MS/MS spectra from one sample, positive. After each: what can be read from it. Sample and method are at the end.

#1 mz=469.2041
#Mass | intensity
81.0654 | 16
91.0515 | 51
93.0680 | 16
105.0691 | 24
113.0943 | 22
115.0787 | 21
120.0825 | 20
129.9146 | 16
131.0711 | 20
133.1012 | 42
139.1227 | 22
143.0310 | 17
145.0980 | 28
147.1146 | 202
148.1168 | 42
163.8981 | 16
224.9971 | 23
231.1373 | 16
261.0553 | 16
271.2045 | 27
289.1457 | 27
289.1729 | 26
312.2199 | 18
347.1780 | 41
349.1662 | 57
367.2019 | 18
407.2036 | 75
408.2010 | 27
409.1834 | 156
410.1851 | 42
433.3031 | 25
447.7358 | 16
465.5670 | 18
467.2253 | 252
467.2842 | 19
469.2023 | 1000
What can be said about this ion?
Tentative composition C21H34NaO10+. This scan alone may not settle the call. Elutes at 5.0 min.

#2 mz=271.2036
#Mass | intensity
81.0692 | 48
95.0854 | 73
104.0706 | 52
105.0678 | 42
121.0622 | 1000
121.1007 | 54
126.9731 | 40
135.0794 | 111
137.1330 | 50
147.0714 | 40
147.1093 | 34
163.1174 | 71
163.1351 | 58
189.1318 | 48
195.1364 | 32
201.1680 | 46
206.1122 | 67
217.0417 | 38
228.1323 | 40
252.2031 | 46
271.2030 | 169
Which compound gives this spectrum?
Tentative composition C19H27O+. Confidence 0.81. Elutes at 5.0 min.
Annotated peaks: m/z 271.2030 C19H27O+ (precursor); m/z 135.0794 C9H11O+; m/z 121.1007 C9H13+; m/z 121.0622 C8H9O+; m/z 105.0678 C8H9+; m/z 95.0854 C7H11+; m/z 81.0692 C6H9+
Possible structures for C19H26O [M+H]+ (probability): COc1ccc2c(c1)CCC1C2CCC2(C)CCCC12: 0.08; O-methylbakuchiol, C=CC(C)(C=Cc1ccc(OC)cc1)CCC=C(C)C: 0.05; CC12CCCC1C1CCC3=CC(=O)C=CC3(C)C1CC2: 0.04; not listed: 0.83

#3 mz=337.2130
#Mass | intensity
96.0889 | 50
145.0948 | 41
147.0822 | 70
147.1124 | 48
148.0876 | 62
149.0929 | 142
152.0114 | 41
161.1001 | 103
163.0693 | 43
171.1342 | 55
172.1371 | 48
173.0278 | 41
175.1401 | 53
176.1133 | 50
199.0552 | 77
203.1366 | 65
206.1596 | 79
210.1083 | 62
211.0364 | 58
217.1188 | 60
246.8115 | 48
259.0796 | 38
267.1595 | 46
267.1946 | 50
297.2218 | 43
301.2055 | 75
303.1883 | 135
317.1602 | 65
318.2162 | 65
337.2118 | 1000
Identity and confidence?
Ion formula C21H30NaO2+; adduct and structure open. Another ion of the same compound would help confirm this. Elutes at 5.0 min.

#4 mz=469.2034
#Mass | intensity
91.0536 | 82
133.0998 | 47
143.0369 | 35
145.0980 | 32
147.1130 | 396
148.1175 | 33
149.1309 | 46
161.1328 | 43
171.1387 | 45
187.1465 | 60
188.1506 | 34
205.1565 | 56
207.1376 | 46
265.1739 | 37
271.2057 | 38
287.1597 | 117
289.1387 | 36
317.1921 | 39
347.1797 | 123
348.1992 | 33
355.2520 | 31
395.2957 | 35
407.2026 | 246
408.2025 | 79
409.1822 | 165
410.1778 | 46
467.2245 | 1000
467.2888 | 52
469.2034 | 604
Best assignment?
Neutral losses: C2H4O2 to 409.1822. Fragments with one fitting formula: 91.0536 C7H7+. No formula scored well. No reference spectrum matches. Elutes at 5.0 min.

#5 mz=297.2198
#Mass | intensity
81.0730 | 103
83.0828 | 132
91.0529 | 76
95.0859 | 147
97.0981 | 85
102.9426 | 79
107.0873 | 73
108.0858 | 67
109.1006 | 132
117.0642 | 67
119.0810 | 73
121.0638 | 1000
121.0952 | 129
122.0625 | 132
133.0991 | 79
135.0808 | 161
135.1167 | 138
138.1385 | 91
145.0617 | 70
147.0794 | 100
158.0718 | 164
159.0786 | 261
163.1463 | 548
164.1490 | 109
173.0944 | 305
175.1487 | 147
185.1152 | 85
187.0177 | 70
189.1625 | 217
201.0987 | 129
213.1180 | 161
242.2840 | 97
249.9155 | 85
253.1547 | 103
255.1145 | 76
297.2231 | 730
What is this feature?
Tentative formulas, best first: C21H29O+ (score 0.84, explains 54%). If C21H29O+: main product ions: 253.1547 C18H21O+, 189.1625 C14H21+, 173.0944 C12H13O+, 163.1463 C12H19+, 159.0786 C11H11O+, 147.0794 C10H11O+, 133.0991 C10H13+, 121.0638 C8H9O+, 109.1006 C8H13+, 91.0529 C7H7+. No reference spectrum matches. Elutes at 5.0 min.

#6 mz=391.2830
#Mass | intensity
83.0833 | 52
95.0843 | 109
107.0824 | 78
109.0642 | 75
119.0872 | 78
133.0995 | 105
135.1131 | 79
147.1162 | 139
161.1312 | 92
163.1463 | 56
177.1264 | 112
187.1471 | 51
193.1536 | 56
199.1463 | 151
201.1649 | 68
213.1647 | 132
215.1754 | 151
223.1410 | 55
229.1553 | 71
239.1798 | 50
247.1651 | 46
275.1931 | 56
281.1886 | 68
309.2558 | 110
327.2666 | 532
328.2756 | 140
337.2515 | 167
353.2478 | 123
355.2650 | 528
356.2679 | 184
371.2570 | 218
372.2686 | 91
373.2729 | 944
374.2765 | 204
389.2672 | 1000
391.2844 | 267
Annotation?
Ion formula C24H39O4+; adduct and structure open. Elutes at 5.0 min.

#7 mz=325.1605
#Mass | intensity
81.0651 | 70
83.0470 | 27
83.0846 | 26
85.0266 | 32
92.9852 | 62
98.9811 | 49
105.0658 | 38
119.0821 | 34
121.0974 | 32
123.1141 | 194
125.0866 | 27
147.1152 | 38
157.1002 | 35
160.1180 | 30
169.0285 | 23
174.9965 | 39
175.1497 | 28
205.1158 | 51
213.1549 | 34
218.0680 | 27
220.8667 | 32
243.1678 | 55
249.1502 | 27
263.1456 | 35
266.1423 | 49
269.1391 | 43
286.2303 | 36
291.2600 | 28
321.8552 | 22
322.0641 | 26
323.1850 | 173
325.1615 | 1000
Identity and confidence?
Fragments with one fitting formula: 157.1002 C12H13+, 147.1152 C11H15+, 83.0846 C6H11+. No formula scored well. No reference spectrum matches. Elutes at 5.0 min.

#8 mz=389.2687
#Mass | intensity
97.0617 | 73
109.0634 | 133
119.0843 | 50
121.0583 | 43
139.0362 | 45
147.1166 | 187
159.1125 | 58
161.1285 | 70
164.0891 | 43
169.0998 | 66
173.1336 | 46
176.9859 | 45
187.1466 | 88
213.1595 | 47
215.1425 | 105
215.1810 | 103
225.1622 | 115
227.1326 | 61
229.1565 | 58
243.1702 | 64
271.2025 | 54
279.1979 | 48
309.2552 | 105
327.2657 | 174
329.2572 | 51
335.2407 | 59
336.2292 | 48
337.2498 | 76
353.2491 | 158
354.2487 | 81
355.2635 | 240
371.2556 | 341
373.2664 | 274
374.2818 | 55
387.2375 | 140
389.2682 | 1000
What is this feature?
Neutral losses: H2O to 371.2556. Fragments with one fitting formula: 169.0998 C13H13+, 119.0843 C9H11+. No formula scored well. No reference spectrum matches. Elutes at 5.0 min.

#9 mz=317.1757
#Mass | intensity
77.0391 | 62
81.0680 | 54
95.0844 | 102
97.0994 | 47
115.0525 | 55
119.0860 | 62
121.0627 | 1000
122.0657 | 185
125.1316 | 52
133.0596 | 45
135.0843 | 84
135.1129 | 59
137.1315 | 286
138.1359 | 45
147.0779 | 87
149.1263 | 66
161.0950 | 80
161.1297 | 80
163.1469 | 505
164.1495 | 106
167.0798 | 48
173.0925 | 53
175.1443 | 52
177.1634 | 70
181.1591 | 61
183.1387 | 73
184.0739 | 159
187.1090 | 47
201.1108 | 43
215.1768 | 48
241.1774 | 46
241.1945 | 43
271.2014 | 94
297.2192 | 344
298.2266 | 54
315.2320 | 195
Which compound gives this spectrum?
Fragments with one fitting formula: 163.1469 C12H19+, 149.1263 C6H17N2O2+, 137.1315 C10H17+, 125.1316 C9H17+, 115.0525 C9H7+, 95.0844 C7H11+. No formula scored well. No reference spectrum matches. Elutes at 5.0 min.

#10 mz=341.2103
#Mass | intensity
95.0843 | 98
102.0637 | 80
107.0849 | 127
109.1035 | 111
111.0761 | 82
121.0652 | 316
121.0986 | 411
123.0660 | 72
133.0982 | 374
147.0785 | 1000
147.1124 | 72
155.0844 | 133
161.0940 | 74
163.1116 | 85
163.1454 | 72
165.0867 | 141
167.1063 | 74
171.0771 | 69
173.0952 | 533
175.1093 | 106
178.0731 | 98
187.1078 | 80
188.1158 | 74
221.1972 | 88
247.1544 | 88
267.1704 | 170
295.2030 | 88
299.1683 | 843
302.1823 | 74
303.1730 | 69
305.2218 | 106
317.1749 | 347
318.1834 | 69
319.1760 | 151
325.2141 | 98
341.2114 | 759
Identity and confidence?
Fragments with one fitting formula: 155.0844 C12H11+, 107.0849 C8H11+, 102.0637 C3H8N3O+, 95.0843 C7H11+. No formula scored well. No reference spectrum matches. Elutes at 5.0 min.

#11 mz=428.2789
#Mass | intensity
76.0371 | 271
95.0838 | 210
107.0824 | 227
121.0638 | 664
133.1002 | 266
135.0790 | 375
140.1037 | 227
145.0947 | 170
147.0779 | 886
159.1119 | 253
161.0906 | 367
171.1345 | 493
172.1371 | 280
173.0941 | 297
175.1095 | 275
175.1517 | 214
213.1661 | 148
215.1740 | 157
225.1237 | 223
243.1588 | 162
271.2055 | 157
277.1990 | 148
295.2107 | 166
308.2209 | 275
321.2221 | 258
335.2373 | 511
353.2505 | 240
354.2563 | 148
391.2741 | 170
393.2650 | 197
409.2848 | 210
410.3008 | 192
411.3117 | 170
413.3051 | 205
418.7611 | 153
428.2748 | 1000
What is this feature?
Fragments with one fitting formula: 145.0947 C6H13N2O2+, 133.1002 C10H13+, 76.0371 C2H6NO2+. No formula scored well. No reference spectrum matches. Elutes at 5.1 min.

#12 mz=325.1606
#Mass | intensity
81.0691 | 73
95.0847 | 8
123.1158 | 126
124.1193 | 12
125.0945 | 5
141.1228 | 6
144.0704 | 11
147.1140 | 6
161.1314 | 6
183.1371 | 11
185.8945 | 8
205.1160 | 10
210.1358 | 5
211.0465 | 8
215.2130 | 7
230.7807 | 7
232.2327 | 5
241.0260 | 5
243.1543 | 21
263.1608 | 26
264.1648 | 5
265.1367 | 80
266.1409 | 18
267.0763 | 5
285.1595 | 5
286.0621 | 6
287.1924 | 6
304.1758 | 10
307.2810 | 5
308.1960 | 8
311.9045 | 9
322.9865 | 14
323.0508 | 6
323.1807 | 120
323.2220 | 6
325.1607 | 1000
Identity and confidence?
Tentative composition C15H26NaO6+. This scan alone may not settle the call. Confidence 0.85. Elutes at 5.1 min.
Annotated peaks: m/z 325.1607 C15H26NaO6+ (precursor); m/z 265.1367 C13H22NaO4+ loss of C2H4O2; m/z 205.1160 C11H18NaO2+; m/z 183.1371 C11H19O2+; m/z 161.1314 C12H17+; m/z 125.0945 C8H13O+; m/z 123.1158 C9H15+; m/z 95.0847 C7H11+; m/z 81.0691 C6H9+

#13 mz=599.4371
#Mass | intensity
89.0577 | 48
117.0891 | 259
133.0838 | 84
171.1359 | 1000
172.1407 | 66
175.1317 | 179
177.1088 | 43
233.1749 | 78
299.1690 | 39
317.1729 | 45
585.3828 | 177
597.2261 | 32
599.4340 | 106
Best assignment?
Tentatively PPG (10), CC(O)COC(C)COC(C)COC(C)COC(C)COC(C)COC(C)COC(C)COC(C)COC(C)CO or a related isomer (C30H62O11, [M+H]+). This scan alone may not settle the call. Confidence 0.64. Elutes at 5.1 min.
Annotated peaks: m/z 599.4340 C30H63O11+ (precursor); m/z 317.1729 C19H25O4+; m/z 177.1088 C8H17O4+; m/z 175.1317 C9H19O3+; m/z 171.1359 C10H19O2+; m/z 133.0838 C6H13O3+; m/z 117.0891 C6H13O2+; m/z 89.0577 C4H9O2+
Possible structures for C30H62O11 [M+H]+ (probability): PPG (10), CC(O)COC(C)COC(C)COC(C)COC(C)COC(C)COC(C)COC(C)COC(C)COC(C)CO: 0.42; CC(O)COC(C)COC(C)COC(C)COC(C)COCC(C)OCC(C)OCC(C)OCC(C)OCC(C)O: 0.16; not listed: 0.42

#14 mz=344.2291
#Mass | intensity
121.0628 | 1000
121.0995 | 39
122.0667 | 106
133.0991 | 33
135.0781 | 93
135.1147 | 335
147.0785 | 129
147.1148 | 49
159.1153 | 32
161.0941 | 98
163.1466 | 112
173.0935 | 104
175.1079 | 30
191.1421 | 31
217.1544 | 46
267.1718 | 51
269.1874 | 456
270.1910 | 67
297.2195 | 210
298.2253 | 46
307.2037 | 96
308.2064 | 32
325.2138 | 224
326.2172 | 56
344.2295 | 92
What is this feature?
Fragments with one fitting formula: 163.1466 C12H19+. Tentative formulas, best first: C20H30N3O2+ (score 0.31, explains 78%). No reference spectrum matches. Elutes at 5.1 min.

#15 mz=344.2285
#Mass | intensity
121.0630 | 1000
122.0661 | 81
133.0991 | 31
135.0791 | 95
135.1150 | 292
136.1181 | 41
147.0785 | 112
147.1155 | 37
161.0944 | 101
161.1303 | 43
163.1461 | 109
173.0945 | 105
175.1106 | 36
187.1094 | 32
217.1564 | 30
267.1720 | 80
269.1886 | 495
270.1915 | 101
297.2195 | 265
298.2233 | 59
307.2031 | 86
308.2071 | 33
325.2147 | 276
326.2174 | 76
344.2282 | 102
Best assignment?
Tentative formulas, best first: C20H30N3O2+ (score 0.57, explains 79%). If right, neutral C20H29N3O2, [M+H]+. If C20H30N3O2+: fragment formulas: 269.1886 C19H25O+, 267.1720 C19H23O+, 173.0945 C12H13O+, 163.1461 C12H19+, 161.1303 C12H17+, 161.0944 C11H13O+, 147.0785 C10H11O+, 135.1150 C10H15+, 135.0791 C9H11O+, 121.0630 C8H9O+. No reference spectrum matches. Elutes at 5.1 min.

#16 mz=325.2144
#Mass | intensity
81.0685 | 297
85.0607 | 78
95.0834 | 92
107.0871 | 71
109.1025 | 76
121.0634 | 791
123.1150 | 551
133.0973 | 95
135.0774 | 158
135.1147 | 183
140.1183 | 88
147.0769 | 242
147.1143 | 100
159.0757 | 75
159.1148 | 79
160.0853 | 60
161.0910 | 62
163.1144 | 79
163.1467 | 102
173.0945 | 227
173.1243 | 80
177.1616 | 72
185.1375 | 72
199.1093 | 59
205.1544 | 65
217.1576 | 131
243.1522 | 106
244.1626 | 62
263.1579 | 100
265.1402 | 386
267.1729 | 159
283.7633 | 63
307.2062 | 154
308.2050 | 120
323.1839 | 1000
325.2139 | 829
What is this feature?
Ion formula C22H29O2+; adduct and structure open. Confidence 1.00. Elutes at 5.1 min.
Annotated peaks: m/z 325.2139 C22H29O2+ (precursor); m/z 267.1729 C19H23O+ loss of C3H6O; m/z 217.1576 C15H21O+; m/z 199.1093 C14H15O+; m/z 177.1616 C13H21+; m/z 173.0945 C12H13O+; m/z 163.1467 C12H19+; m/z 159.1148 C12H15+; m/z 147.1143 C11H15+; m/z 135.1147 C10H15+; m/z 123.1150 C9H15+; m/z 121.0634 C8H9O+; m/z 95.0834 C7H11+; m/z 81.0685 C6H9+
Possible structures (probability): 3-oxo-23,24-bisnorchola-1,4-dien-22-oate, CC(C(=O)O)C1CCC2C3CCC4=CC(=O)C=CC4(C)C3CCC12C as [M+H-H2O]+: 0.11; CC12C=CC(=O)C=C1CCC1C2CCC2(C)C1CCC21CCC1=O as [M+H]+: 0.06; not listed: 0.83

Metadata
Sample origin: Homo sapiens
Instrument: maXis
Study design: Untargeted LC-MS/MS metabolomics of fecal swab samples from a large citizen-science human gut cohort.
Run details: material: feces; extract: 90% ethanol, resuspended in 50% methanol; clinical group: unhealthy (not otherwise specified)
Dataset: AmericanGut3K dataset
